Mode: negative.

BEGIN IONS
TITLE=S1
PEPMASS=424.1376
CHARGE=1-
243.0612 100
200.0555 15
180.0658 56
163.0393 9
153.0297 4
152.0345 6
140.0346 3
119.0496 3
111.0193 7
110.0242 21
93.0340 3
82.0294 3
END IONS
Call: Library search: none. Ranked ion formulas (unconfirmed): C18H22N3O9- (score 0.50, explains 95%); C19H26N3O4S2- (score 0.15, explains 98%). Eluted at 127 s. Energy setting: 35.

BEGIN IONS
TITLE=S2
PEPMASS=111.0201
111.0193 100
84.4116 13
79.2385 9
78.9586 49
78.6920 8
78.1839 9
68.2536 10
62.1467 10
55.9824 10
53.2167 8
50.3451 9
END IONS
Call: Best ion formula, uncertain: C4H3N2O2-. A better scan would help confirm this. Eluted at 136 s. Energy setting: 35.

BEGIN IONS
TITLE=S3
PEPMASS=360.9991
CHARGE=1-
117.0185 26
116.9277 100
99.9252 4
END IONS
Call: Reads as inorganic or metal-containing ion. Confidence 0.80. Eluted at 123 s. Energy setting: 35.

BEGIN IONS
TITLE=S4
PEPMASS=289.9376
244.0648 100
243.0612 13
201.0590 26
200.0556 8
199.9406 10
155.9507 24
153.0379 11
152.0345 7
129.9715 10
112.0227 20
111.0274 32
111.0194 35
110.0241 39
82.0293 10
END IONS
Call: Reads as inorganic or metal-containing ion. A better scan would help confirm this. Confidence 0.78. The spectrum may be mixed. Eluted at 127 s. Energy setting: 35.

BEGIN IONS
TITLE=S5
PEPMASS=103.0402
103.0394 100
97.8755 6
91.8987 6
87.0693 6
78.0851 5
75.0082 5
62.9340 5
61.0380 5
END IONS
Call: Likely formula C4H8O3 ([M-H]-, ion C4H7O3-). Eluted at 136 s. Energy setting: 35.

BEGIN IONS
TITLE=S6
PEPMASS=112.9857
112.9848 14 C2F3O2- (precursor)
87.7658 10
84.9900 17 CF3O- (CO lost)
74.5036 10
68.9952 100 CF3- (CO2 lost)
61.1975 10
END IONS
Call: Likely Trifluoroacetic acid, O=C(O)C(F)(F)F (C2HF3O2, [M-H]-). Confidence 0.81. Eluted at 132 s. Energy setting: 35.
Ranked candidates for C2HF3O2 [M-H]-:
Trifluoroacetic acid, O=C(O)C(F)(F)F 0.81
none of these 0.19

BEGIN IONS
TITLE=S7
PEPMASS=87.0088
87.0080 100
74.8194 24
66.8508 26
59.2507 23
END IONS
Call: Best ion formula, uncertain: C3H3O3-. A better scan would help confirm this. Eluted at 136 s. Energy setting: 35.

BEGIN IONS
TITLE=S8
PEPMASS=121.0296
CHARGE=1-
121.0288 100 C7H5O2- (precursor)
95.0989 2
93.0338 3 C6H5O- (CO lost)
92.0262 28 C6H4O-•
59.9849 2
END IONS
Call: [M-H]- of C7H6O2; a weak lead is 4-hydroxybenzaldehyde, O=Cc1ccc(O)cc1 or something close to it. Class: Organooxygen compounds. Confidence 0.52. Eluted at 138 s. Energy setting: 35.
Ranked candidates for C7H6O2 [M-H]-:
4-hydroxybenzaldehyde, O=Cc1ccc(O)cc1 0.47
3-Hydroxybenzaldehyde, O=Cc1cccc(O)c1 0.13
2-Hydroxybenzaldehyde, O=Cc1ccccc1O 0.10
none of these 0.30

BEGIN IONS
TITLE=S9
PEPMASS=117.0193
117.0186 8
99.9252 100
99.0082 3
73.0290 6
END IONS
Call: Ion formula C4H5O4-; adduct and structure open. The spectrum may be mixed. Eluted at 121 s. Energy setting: 35.

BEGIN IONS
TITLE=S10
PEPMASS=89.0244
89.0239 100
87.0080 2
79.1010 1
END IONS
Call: Ion formula C3H5O3-; adduct and structure open. A better scan would help confirm this. Eluted at 120 s. Energy setting: 35.

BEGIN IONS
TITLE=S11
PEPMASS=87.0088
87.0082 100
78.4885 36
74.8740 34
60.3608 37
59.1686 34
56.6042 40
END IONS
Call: Best ion formula, uncertain: C3H3O3-. A better scan would help confirm this. Some main peaks are unassigned, so the spectrum may be mixed. Eluted at 131 s. Energy setting: 35.

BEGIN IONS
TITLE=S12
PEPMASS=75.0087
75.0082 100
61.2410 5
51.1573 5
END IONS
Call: Ion formula C2H3O3-; adduct and structure open. A better scan would help confirm this. Eluted at 133 s. Energy setting: 35.

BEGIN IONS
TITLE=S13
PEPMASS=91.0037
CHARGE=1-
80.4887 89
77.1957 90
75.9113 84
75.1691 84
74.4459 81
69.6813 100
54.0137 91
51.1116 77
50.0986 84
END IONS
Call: Best ion formula, uncertain: C2H3O4-. A better scan would help confirm this. Some main peaks are unassigned, so the spectrum may be mixed. Eluted at 128 s. Energy setting: 35.

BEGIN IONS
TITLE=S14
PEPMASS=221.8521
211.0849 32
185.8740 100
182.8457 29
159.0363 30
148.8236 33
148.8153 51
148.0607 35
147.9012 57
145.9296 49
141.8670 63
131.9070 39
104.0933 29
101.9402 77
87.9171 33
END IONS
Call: Reads as inorganic or metal-containing ion. Confidence 0.65. The spectrum may be mixed. Eluted at 120 s. Energy setting: 35.

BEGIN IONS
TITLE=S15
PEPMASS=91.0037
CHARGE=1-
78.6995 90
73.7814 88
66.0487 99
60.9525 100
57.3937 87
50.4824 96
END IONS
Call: Best ion formula, uncertain: C2H3O4-. A better scan would help confirm this. Some main peaks are unassigned, so the spectrum may be mixed. Eluted at 123 s. Energy setting: 35.

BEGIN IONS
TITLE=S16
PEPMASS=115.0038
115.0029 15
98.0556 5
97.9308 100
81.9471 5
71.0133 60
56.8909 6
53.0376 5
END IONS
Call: Ion formula C4H3O4-; adduct and structure open. A better scan would help confirm this. Eluted at 140 s. Energy setting: 35.

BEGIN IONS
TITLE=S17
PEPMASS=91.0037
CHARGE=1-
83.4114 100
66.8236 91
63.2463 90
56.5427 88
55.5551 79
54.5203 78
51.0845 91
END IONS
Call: Best ion formula, uncertain: C2H3O4-. A better scan would help confirm this. Some main peaks are unassigned, so the spectrum may be mixed. Eluted at 133 s. Energy setting: 35.

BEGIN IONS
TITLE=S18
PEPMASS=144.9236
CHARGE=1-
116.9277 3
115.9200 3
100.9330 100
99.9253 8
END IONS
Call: Reads as inorganic or metal-containing ion. Confidence 0.80. Eluted at 131 s. Energy setting: 35.

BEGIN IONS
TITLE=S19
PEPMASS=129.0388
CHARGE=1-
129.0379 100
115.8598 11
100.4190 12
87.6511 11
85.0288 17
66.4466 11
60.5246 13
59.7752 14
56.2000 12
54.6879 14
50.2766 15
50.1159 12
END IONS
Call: Best ion formula, uncertain: C5H6NO3-. The selected precursor is its M+1 isotope peak. The spectrum may be mixed. Eluted at 125 s. Energy setting: 35.

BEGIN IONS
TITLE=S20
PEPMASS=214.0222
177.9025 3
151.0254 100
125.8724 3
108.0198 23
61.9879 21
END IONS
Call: Ion formula C5H4N5O5-; adduct and structure open. Eluted at 119 s. Energy setting: 35.

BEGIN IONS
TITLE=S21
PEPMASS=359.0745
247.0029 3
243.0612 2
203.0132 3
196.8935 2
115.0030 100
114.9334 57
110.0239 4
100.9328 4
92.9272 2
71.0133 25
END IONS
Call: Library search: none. No confident formula. Eluted at 132 s. Energy setting: 35.

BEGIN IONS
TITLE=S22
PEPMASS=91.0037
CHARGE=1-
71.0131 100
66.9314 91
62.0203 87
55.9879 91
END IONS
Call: Best ion formula, uncertain: C2H3O4-. A better scan would help confirm this. Some main peaks are unassigned, so the spectrum may be mixed. Eluted at 139 s. Energy setting: 35.

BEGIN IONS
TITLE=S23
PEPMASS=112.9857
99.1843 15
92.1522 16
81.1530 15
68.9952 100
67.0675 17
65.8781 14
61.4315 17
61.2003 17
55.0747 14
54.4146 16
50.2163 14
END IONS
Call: Tentatively Trifluoroacetic acid, O=C(O)C(F)(F)F (C2HF3O2, [M-H]-). Some main peaks are unassigned, so the spectrum may be mixed. Eluted at 121 s. Energy setting: 35.

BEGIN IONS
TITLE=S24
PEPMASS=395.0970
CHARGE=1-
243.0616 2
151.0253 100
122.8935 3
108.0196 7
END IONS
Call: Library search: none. Ranked ion formulas (unconfirmed): C12H20N4O9P- (score 0.12, explains 72%). Eluted at 129 s. Energy setting: 35.

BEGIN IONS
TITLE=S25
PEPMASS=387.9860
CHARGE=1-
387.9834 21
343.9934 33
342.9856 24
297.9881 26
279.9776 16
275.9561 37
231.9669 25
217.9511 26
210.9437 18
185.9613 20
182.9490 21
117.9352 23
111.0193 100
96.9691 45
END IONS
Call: Reads as inorganic or metal-containing ion. Confidence 0.80. Eluted at 130 s. Energy setting: 35.

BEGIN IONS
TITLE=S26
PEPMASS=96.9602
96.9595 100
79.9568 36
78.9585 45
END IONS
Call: Ion formula HO4S-; adduct and structure open. Possibly formed in the source. Eluted at 137 s. Energy setting: 35.

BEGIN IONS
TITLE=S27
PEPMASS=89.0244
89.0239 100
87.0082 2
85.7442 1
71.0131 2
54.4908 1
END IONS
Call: Ion formula C3H5O3-; adduct and structure open. A better scan would help confirm this. Eluted at 131 s. Energy setting: 35.

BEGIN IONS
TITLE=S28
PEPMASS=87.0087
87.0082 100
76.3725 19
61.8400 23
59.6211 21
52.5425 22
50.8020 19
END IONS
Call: Best ion formula, uncertain: C3H3O3-. This ion alone may not settle the call. Eluted at 120 s. Energy setting: 35.

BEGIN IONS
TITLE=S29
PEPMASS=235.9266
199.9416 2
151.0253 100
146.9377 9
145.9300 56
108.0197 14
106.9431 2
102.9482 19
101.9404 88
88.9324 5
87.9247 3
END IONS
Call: Reads as inorganic or metal-containing ion. Confidence 0.80. Eluted at 119 s. Energy setting: 35.

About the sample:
Species: Homo sapiens
Acquired on: Thermo Fusion Tribrid Orbitrap
Run details: material: colon biopsy; treatment: after FMT-AID; clinical group: ulcerative colitis; factor: Post-FMT; sample source: Biopsy; chromatography: Reversed phase; ACQUITY UPLC CSH C18 (100 x 1 mm, 1.7 um)
Dataset: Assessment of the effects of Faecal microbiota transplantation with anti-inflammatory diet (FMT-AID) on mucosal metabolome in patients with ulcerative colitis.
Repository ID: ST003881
